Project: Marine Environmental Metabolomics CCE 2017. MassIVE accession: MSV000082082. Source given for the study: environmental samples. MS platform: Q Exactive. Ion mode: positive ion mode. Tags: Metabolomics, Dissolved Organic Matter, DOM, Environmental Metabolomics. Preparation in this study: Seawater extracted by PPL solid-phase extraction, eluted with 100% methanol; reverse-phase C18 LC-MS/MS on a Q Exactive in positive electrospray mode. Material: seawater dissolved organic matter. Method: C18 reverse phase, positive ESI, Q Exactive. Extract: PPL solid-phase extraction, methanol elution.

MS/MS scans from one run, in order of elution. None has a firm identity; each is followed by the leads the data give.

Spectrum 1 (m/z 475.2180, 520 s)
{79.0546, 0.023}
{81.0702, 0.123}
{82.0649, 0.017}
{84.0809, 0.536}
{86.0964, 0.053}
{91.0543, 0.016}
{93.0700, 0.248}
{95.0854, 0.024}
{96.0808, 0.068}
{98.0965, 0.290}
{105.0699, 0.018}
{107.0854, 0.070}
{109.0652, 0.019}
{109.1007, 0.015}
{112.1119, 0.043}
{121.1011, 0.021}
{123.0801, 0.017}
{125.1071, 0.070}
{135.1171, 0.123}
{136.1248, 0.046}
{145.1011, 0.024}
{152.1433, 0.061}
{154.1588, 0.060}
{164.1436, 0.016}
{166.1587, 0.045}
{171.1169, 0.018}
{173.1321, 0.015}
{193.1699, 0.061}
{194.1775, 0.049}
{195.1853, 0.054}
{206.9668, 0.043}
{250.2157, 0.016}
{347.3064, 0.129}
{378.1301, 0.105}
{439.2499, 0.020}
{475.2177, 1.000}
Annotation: Small ions: 98.0965 C6H12N+, 93.0700 C7H9+, 84.0809 C5H10N+. Possible markers: 84.0809 (lysine or pipecolate immonium).

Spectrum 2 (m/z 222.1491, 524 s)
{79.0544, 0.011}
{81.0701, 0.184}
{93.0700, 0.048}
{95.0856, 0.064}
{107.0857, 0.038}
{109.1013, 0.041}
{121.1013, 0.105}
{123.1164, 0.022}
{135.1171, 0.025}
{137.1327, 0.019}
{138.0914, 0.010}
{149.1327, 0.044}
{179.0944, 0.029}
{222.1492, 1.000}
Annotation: Small ions: 121.1013 C9H13+, 95.0856 C7H11+, 81.0701 C6H9+.

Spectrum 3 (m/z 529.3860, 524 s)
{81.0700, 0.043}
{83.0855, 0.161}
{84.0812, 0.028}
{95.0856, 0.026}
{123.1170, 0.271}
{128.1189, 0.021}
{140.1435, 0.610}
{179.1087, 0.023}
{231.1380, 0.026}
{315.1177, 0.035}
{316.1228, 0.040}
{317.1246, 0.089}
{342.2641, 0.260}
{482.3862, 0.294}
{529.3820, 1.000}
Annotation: Small ions: 140.1435 C9H18N+, 123.1170 C9H15+, 83.0855 C6H11+.

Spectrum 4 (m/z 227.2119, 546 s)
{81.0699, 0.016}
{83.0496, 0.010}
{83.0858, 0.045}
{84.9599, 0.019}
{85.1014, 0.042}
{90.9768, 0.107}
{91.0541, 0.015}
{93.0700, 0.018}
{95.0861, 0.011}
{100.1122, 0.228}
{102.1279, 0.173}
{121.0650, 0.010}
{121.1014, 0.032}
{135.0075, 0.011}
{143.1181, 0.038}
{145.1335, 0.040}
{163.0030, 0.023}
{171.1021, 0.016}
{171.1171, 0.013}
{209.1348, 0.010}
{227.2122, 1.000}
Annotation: Small ions: 102.1279 C6H16N+, 100.1122 C6H14N+, 83.0858 C6H11+.

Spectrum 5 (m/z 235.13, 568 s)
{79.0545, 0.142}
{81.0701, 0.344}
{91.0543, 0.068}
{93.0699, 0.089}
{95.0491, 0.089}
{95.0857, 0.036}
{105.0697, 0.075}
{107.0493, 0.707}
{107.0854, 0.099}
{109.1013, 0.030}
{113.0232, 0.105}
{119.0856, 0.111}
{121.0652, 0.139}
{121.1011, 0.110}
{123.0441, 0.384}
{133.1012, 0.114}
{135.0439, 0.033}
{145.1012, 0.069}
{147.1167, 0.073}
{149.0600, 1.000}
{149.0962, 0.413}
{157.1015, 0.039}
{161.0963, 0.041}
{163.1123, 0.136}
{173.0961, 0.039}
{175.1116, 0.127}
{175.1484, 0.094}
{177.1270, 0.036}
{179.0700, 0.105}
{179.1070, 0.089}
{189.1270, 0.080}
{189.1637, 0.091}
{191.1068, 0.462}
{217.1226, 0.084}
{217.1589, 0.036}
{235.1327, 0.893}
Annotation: Small ions: 121.1011 C9H13+, 81.0701 C6H9+, 79.0545 C6H7+.

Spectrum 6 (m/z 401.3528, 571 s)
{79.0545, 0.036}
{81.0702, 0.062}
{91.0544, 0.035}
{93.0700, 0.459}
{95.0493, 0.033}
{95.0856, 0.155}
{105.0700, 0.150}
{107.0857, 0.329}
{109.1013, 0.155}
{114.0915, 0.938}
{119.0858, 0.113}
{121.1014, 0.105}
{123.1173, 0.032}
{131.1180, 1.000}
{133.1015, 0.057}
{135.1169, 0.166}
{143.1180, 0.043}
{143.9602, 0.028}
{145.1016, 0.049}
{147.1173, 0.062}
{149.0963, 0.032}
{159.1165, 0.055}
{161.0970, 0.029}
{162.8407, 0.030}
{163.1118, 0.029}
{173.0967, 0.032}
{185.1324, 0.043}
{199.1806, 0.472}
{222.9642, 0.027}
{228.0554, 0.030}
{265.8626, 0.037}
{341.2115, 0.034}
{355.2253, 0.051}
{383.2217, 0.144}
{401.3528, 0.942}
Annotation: Small ions: 131.1180 C6H15N2O+, 114.0915 C6H12NO+, 93.0700 C7H9+.

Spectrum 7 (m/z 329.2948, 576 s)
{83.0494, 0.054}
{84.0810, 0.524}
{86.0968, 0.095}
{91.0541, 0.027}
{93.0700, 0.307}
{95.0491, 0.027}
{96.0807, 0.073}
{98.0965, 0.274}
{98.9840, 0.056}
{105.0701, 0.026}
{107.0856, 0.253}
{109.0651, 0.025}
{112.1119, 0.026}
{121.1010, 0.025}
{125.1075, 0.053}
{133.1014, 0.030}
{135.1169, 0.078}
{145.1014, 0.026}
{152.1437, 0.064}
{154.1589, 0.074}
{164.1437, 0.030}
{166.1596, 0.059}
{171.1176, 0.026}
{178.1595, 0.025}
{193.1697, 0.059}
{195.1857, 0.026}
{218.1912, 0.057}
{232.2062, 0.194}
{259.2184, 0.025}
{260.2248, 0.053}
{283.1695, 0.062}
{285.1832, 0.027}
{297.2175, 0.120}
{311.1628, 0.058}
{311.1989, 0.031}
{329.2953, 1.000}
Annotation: Small ions: 98.0965 C6H12N+, 93.0700 C7H9+, 84.0810 C5H10N+. Possible markers: 84.0810 (lysine or pipecolate immonium).

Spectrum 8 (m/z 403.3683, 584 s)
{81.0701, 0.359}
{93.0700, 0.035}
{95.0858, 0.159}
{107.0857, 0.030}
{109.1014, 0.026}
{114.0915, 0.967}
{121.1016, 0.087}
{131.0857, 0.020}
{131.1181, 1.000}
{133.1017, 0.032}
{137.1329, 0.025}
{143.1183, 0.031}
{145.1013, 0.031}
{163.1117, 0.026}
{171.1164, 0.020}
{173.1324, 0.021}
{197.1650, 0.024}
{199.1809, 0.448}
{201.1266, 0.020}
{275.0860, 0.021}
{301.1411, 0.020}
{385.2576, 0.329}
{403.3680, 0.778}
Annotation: Small ions: 131.1181 C6H15N2O+, 114.0915 C6H12NO+, 81.0701 C6H9+.

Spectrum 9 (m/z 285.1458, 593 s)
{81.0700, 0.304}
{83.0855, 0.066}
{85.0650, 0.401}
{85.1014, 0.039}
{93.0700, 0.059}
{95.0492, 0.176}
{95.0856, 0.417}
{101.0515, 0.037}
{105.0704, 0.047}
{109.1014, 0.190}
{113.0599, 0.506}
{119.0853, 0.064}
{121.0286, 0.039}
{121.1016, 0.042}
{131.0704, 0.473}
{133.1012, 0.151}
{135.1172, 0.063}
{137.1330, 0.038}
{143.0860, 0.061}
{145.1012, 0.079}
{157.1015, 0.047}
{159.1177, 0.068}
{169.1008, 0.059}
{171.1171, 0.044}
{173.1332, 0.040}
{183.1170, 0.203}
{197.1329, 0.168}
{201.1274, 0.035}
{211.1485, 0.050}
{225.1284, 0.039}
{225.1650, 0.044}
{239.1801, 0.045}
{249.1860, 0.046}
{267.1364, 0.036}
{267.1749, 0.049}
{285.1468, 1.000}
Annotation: Small ions: 131.0704 C6H11O3+, 113.0599 C6H9O2+, 95.0856 C7H11+.

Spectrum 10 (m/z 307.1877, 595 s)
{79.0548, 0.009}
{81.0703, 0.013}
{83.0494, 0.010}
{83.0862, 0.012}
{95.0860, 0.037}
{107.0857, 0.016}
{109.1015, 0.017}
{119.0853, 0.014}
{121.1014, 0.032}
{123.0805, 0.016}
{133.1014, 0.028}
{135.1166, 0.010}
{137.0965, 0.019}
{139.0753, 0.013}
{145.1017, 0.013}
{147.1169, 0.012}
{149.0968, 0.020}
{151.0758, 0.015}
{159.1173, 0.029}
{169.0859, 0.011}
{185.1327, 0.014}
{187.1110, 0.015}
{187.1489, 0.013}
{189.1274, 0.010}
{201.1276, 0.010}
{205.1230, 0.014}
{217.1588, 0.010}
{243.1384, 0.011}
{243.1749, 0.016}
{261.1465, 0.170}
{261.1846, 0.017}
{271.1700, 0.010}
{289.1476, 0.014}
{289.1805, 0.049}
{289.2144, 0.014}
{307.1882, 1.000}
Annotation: Small ions: 137.0965 C9H13O+, 121.1014 C9H13+, 95.0860 C7H11+.

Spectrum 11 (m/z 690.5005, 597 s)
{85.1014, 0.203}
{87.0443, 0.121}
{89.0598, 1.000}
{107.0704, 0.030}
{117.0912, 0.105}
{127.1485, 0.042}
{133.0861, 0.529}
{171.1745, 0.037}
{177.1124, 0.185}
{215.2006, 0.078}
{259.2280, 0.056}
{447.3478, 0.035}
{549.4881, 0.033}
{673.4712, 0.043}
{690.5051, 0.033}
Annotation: Small ions: 133.0861 C6H13O3+, 89.0598 C4H9O2+, 85.1014 C6H13+. Possible markers: 133.0861 (polyethylene glycol unit), 89.0598 (polyethylene glycol unit).

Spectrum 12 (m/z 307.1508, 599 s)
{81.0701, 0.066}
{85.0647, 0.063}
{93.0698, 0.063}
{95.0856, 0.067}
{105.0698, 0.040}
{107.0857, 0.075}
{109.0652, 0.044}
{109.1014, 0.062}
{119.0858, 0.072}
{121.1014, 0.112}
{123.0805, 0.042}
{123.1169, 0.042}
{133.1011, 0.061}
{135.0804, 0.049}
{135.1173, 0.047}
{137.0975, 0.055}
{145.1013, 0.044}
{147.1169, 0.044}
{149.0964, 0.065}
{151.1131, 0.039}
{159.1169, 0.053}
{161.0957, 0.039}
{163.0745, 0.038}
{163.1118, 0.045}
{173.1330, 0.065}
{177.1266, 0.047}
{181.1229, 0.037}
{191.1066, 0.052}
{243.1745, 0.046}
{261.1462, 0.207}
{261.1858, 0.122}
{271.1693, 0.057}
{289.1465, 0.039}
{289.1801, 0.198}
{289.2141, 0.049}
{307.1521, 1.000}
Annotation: Small ions: 121.1014 C9H13+, 119.0858 C9H11+, 107.0857 C8H11+.

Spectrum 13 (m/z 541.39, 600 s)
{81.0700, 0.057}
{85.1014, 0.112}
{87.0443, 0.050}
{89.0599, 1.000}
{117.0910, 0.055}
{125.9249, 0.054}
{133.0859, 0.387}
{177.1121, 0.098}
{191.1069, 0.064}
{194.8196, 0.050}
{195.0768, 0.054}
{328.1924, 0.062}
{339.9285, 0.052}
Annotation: Small ions: 133.0859 C6H13O3+, 89.0599 C4H9O2+, 85.1014 C6H13+. Possible markers: 133.0859 (polyethylene glycol unit), 89.0599 (polyethylene glycol unit).

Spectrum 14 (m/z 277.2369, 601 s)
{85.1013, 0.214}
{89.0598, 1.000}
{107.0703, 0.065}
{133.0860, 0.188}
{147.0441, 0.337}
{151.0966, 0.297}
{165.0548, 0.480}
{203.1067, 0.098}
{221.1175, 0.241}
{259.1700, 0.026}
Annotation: Small ions: 151.0966 C6H15O4+, 89.0598 C4H9O2+, 85.1013 C6H13+. Possible markers: 89.0598 (polyethylene glycol unit).

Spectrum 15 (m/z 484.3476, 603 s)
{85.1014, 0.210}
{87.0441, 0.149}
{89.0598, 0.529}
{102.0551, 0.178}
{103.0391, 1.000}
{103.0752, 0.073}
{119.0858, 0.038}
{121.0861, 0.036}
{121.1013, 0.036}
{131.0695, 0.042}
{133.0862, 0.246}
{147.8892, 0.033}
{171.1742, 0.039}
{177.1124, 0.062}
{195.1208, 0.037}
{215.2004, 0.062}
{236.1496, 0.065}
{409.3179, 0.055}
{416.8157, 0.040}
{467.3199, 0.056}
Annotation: Small ions: 133.0862 C6H13O3+, 103.0391 C4H7O3+, 89.0598 C4H9O2+. Possible markers: 133.0862 (polyethylene glycol unit), 89.0598 (polyethylene glycol unit).
